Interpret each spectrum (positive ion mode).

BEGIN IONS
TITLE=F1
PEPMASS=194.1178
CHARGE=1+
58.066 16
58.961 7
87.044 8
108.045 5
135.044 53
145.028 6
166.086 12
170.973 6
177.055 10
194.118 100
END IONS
Ion C11H16NO2+, likely [M+H]+ of C11H15NO2; structure open. Confidence 0.76. RT 169 s.
Peaks:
- m/z 58.066 C3H8N+
- m/z 87.044 C4H7O2+
- m/z 108.045 C6H6NO+
- m/z 135.044 C8H7O2+
- m/z 166.086 C9H12NO2+
- m/z 194.118 C11H16NO2+ precursor

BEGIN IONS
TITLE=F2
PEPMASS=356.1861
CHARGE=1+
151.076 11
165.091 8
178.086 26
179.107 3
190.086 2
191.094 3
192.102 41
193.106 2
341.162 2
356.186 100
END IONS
Ion formula probably C21H26NO4+. A better scan would help confirm this. Confidence 0.88. RT 169 s.
Peaks:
- m/z 151.076 C9H11O2+
- m/z 165.091 C10H13O2+
- m/z 178.086 C10H12NO2+
- m/z 179.107 C11H15O2+
- m/z 190.086 C11H12NO2+
- m/z 192.102 C11H14NO2+
- m/z 356.186 C21H26NO4+ precursor

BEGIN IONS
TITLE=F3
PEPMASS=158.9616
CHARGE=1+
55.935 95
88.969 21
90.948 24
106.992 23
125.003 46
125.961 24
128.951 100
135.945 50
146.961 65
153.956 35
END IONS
Reads as inorganic or metal-containing ion. Confidence 0.80. RT 169 s.

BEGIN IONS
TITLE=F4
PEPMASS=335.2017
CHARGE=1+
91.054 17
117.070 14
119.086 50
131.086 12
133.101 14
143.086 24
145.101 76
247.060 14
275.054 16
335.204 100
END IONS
Tentative formulas, best first: C23H27O2+ (score 0.78, explains 81%). If C23H27O2+: fragment formulas: 145.101 C11H13+, 143.086 C11H11+, 133.101 C10H13+, 131.086 C10H11+, 119.086 C9H11+, 117.070 C9H9+, 91.054 C7H7+. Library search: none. RT 171 s.

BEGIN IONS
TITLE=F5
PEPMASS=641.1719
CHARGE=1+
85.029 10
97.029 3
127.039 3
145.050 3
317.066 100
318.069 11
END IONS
Ion C28H33O17+, likely [M+H]+ of C28H32O17; structure open. Likely class: Flavonoids. Confidence 0.98. RT 174 s.
Peaks:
- m/z 85.029 C4H5O2+
- m/z 317.066 C16H13O7+
Possible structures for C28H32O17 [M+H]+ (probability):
- 0.30 Isorhamnetin 3-gentiobioside, COc1cc(-c2oc3cc(O)cc(O)c3c(=O)c2OC2OC(COC3OC(CO)C(O)C(O)C3O)C(O)C(O)C2O)ccc1O
- 0.09 Isorhamnetin 3-sophoroside, COc1cc(-c2oc3cc(O)cc(O)c3c(=O)c2OC2OC(CO)C(O)C(O)C2OC2OC(CO)C(O)C(O)C2O)ccc1O
- 0.03 RH-Mpap, COc1cc(O)c2c(=O)c(OC3OC(CO)C(O)C(O)C3OC3OC(CO)C(O)C(O)C3O)c(-c3ccc(O)c(O)c3)oc2c1
- 0.58 other

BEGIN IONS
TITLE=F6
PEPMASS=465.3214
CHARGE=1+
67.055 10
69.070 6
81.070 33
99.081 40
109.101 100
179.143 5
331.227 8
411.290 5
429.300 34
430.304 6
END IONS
[M+H]+ of C27H44O6; a weak lead is Ecdysone, CC(C(O)CCC(C)(C)O)C1CCC2(O)C3=CC(=O)C4CC(O)C(O)CC4(C)C3CCC12C or something close to it. Likely class: Steroids and steroid derivatives. Confidence 0.58. RT 176 s.
Peaks:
- m/z 67.055 C5H7+
- m/z 69.070 C5H9+
- m/z 81.070 C6H9+
- m/z 99.081 C6H11O+
- m/z 109.101 C8H13+
- m/z 179.143 C12H19O+
- m/z 331.227 C21H31O3+
- m/z 411.290 C27H39O3+
- m/z 429.300 C27H41O4+
Possible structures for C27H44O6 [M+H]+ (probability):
- 0.30 Ecdysone, CC(C(O)CCC(C)(C)O)C1CCC2(O)C3=CC(=O)C4CC(O)C(O)CC4(C)C3CCC12C
- 0.19 CC(C)(O)CCC(O)C(C)(O)C1CCC2C3=CC(=O)C4CC(O)C(O)CC4(C)C3CCC21C
- 0.05 2-Deoxy-20-hydroxyecdysone, CC(C)(O)CCC(O)C(C)(O)C1CCC2(O)C3=CC(=O)C4CC(O)CCC4(C)C3CCC12C
- 0.04 Ponasterone A, CC(C)CCC(O)C(C)(O)C1CCC2(O)C3=CC(=O)C4CC(O)C(O)CC4(C)C3CCC12C
- 0.42 other

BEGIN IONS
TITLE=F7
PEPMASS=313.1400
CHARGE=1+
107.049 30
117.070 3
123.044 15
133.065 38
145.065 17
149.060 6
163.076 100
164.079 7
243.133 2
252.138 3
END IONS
Tentative formulas, best first: C14H21N2O6+ (score 0.67, explains 91%). The first would be C14H20N2O6 as [M+H]+. If C14H21N2O6+: fragment formulas: 163.076 C10H11O2+, 149.060 C9H9O2+, 145.065 C10H9O+, 133.065 C9H9O+, 123.044 C7H7O2+, 107.049 C7H7O+. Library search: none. RT 177 s.

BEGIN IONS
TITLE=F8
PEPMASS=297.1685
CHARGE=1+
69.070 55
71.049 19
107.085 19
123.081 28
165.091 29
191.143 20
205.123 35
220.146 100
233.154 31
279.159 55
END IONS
Mass differences fit H2O to 279.159. Tentative formulas, best first: C16H25O5+ (score 0.89, explains 100%). If C16H25O5+: peaks explained: 279.159 C16H23O4+, 233.154 C15H21O2+, 205.123 C13H17O2+, 191.143 C13H19O+, 165.091 C10H13O2+, 123.081 C8H11O+, 107.085 C8H11+, 71.049 C4H7O+, 69.070 C5H9+. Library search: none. RT 177 s.

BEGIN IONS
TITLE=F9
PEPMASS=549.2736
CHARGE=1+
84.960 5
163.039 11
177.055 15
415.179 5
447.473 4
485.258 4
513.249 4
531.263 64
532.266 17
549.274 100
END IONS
Mass differences fit H2O to 531.263. Tentative formulas, best first: C33H38N2NaO4+ (score 0.73, explains 58%). The first would be C33H38N2O4 as [M+Na]+. If C33H38N2NaO4+: assigned ions: 531.263 C33H36N2NaO3+, 485.258 C32H34N2NaO+, 415.179 C27H24N2NaO+, 177.055 C10H9O3+, 163.039 C9H7O3+. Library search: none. RT 178 s.

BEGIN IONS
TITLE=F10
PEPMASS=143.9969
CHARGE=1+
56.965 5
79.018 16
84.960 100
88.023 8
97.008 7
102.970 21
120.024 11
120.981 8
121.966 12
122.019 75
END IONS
Reads as inorganic or metal-containing ion. A better scan would help confirm this. Confidence 0.78. RT 178 s.

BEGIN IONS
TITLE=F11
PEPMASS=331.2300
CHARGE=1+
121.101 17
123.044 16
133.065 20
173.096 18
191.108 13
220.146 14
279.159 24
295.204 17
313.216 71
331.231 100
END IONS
Small ions: 123.044 C7H7O2+, 121.101 C9H13+. No formula scored well. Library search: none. RT 180 s.

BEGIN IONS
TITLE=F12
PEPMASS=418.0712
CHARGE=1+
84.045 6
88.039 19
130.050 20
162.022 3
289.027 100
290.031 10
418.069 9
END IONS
Tentatively Grixazone b, CC(=O)NC(CSc1c2nc3cc(C(=O)O)ccc3oc-2cc(=O)c1N)C(=O)O (C18H15N3O7S, [M+H]+). Confidence 0.57. RT 180 s.
Peaks:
- m/z 84.045 C4H6NO+
- m/z 88.039 C3H6NO2+
- m/z 130.050 C5H8NO3+
- m/z 289.027 C13H9N2O4S+
- m/z 418.069 C18H16N3O7S+ precursor
Possible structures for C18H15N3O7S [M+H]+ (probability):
- 0.57 Grixazone b, CC(=O)NC(CSc1c2nc3cc(C(=O)O)ccc3oc-2cc(=O)c1N)C(=O)O
- 0.43 other

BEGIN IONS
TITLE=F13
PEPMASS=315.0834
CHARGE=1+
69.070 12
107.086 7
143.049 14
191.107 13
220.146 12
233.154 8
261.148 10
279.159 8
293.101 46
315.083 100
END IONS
Ion formula C15H16NaO6+; adduct and structure open. Another ion of the same compound would help confirm this. RT 181 s.

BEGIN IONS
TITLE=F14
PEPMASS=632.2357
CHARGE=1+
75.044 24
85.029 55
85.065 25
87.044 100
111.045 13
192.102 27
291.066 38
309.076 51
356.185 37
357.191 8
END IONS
Small ions: 111.045 C6H7O2+, 87.044 C4H7O2+, 85.065 C5H9O+, 85.029 C4H5O2+, 75.044 C3H7O2+. Tentative formulas, best first: C31H38NO13+ (score 0.21, explains 83%); C35H35N3NaO7+ (score 0.08, explains 86%). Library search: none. RT 183 s.

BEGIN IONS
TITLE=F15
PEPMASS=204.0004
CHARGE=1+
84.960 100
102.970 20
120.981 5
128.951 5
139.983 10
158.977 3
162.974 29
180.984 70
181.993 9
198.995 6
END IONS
Reads as inorganic or metal-containing ion. Confidence 0.80. RT 184 s.

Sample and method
Acquired on: Q-Exactive plus
Preparation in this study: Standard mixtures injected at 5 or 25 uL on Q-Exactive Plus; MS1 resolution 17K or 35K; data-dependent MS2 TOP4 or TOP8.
Method: MS1 resolution 17K, TOP8
Dose: concentration level 1
Material: NIH standard mixture
Run type: standard
Dataset: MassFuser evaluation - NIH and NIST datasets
